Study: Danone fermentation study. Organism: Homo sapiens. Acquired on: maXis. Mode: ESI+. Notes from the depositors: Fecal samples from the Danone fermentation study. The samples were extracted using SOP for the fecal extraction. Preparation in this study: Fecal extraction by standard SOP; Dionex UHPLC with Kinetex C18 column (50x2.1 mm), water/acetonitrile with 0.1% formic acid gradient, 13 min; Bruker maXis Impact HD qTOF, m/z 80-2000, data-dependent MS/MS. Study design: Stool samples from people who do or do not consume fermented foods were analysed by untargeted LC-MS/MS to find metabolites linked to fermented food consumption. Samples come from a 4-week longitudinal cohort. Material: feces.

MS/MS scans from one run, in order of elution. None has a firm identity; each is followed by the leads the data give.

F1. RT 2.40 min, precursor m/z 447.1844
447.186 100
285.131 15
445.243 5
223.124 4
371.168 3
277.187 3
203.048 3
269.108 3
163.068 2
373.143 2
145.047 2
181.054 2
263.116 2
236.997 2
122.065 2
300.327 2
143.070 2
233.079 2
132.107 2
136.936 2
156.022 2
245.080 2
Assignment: Neutral losses: C6H10O5 to 285.131. Fragments with one fitting formula: 143.070 C7H11O3+.

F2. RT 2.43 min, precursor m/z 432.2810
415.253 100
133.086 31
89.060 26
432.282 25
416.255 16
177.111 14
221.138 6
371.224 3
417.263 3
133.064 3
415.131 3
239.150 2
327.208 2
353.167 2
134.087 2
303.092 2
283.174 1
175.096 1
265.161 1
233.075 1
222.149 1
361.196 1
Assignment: Neutral losses: NH3 to 415.253. [M+NH4]+ of C18H38O10, probably Nonaethylene glycol, OCCOCCOCCOCCOCCOCCOCCOCCOCCO. Confidence 0.87.
Candidates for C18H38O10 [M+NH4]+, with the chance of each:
- 87% Nonaethylene glycol, OCCOCCOCCOCCOCCOCCOCCOCCOCCO
- 13% something else

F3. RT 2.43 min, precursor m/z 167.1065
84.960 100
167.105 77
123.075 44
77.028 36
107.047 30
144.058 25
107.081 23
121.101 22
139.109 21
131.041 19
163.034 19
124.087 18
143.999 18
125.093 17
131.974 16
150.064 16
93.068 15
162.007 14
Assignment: Neutral losses: CH2O2 to 121.101. Ion C10H15O2+, likely [M+H]+ of C10H14O2; structure open.
